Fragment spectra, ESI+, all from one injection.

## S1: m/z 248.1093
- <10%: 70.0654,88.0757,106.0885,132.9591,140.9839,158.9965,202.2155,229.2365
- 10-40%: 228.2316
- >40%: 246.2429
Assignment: Small ions: 88.0757 C4H10NO+, 70.0654 C4H8N+. Elutes at 4.6 min.

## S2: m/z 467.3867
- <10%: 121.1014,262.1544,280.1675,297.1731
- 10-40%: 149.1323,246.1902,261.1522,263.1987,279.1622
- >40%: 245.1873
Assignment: Small ions: 149.1323 C11H17+, 121.1014 C9H13+. Elutes at 6.6 min.

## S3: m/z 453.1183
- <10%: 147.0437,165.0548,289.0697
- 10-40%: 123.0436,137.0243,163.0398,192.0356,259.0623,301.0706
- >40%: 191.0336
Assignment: Tentatively Cinchonain-Ib, O=C1CC(c2ccc(O)c(O)c2)c2c(cc(O)c3c2OC(c2ccc(O)c(O)c2)C(O)C3)O1 (C24H20O9, [M+H]+). Elutes at 3.6 min.
Ranked candidates for C24H20O9 [M+H]+: Cinchonain-Ib, O=C1CC(c2ccc(O)c(O)c2)c2c(cc(O)c3c2OC(c2ccc(O)c(O)c2)C(O)C3)O1: 0.65; cinchonain Id, O=C1CC(c2ccc(O)c(O)c2)c2c(O)cc3c(c2O1)CC(O)C(c1ccc(O)c(O)c1)O3: 0.05; O=C1CC(c2ccc(O)c(O)c2)c2c(cc3c(c2O)CC(O)C(c2ccc(O)c(O)c2)O3)O1: 0.04; none of these: 0.26
Peak assignments: 123.0436 C7H7O2+; 137.0243 C7H5O3+; 147.0437 C9H7O2+; 163.0398 C9H7O3+; 165.0548 C9H9O3+; 191.0336 C10H7O4+; 289.0697 C15H13O6+; 301.0706 C16H13O6+

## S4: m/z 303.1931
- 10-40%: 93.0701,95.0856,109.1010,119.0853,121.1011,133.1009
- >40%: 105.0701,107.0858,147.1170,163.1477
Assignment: Best ion formula, uncertain: C17H28NaO3+. Elutes at 6.8 min.
Peak assignments: 93.0701 C7H9+; 95.0856 C7H11+; 105.0701 C8H9+; 107.0858 C8H11+; 109.1010 C8H13+; 119.0853 C9H11+; 121.1011 C9H13+; 133.1009 C10H13+; 147.1170 C11H15+; 163.1477 C12H19+

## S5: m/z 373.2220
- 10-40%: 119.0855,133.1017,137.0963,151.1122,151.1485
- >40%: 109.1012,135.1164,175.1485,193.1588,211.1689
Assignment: Ion C19H33O7+, likely [M+H]+ of C19H32O7; structure open. Class: Fatty Acyls. Elutes at 3.7 min.
Ranked candidates for C19H32O7 [M+H]+: CC1=CC(=O)CC(C)(C)C1CCC(C)OC1OC(CO)C(O)C(O)C1O: 0.12; none of these: 0.88
Peak assignments: 109.1012 C8H13+; 119.0855 C9H11+; 133.1017 C10H13+; 135.1164 C10H15+; 137.0963 C9H13O+; 151.1122 C10H15O+; 151.1485 C11H19+; 175.1485 C13H19+; 193.1588 C13H21O+; 211.1689 C13H23O2+

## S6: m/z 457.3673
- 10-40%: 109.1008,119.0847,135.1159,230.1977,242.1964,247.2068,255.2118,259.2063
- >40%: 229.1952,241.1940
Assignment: Ion formula C30H49O3+; adduct and structure open. Elutes at 8.0 min.
Peak assignments: 109.1008 C8H13+; 119.0847 C9H11+; 135.1159 C10H15+; 229.1952 C17H25+; 255.2118 C19H27+; 259.2063 C18H27O+

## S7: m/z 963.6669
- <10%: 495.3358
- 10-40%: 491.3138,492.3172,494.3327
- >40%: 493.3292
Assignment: Best ion formula, uncertain: C60H92NaO8+. Another ion of the same compound would help confirm this. Elutes at 7.8 min.

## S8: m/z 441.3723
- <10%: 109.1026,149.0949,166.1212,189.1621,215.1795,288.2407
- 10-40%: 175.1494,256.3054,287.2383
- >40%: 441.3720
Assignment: Ion C30H49O2+, likely [M+H]+ of C30H48O2; structure open. Elutes at 9.0 min.

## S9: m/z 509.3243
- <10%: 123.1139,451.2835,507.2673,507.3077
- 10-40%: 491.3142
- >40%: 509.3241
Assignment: Best ion formula, uncertain: C30H46NaO5+. Elutes at 6.9 min.

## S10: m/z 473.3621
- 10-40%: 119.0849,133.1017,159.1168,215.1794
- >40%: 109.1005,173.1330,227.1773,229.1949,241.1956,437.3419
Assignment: Ion C30H49O4+, likely [M+H]+ of C30H48O4; structure open. Elutes at 7.4 min.
Peak assignments: 109.1005 C8H13+; 119.0849 C9H11+; 133.1017 C10H13+; 159.1168 C12H15+; 173.1330 C13H17+; 215.1794 C16H23+; 229.1949 C17H25+; 241.1956 C18H25+; 437.3419 C30H45O2+ loss of 2 H2O

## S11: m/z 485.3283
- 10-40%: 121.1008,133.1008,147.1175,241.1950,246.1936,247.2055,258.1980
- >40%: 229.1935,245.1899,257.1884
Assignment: Likely 3-Oxolanosta-8,24-diene-21,26-dioic acid, CC(=CCCC(C(=O)O)C1CCC2(C)C3=C(CCC12C)C1(C)CCC(=O)C(C)(C)C1CC3)C(=O)O or a close isomer (C30H44O5, [M+H]+). Elutes at 7.2 min.
Ranked candidates for C30H44O5 [M+H]+: 3-Oxolanosta-8,24-diene-21,26-dioic acid, CC(=CCCC(C(=O)O)C1CCC2(C)C3=C(CCC12C)C1(C)CCC(=O)C(C)(C)C1CC3)C(=O)O: 0.15; none of these: 0.85
Peak assignments: 121.1008 C9H13+; 133.1008 C10H13+; 147.1175 C11H15+; 241.1950 C18H25+; 245.1899 C17H25O+; 247.2055 C17H27O+; 258.1980 C18H26O+•

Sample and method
Source: Acinonyx jubatus
Instrument: maXis
Study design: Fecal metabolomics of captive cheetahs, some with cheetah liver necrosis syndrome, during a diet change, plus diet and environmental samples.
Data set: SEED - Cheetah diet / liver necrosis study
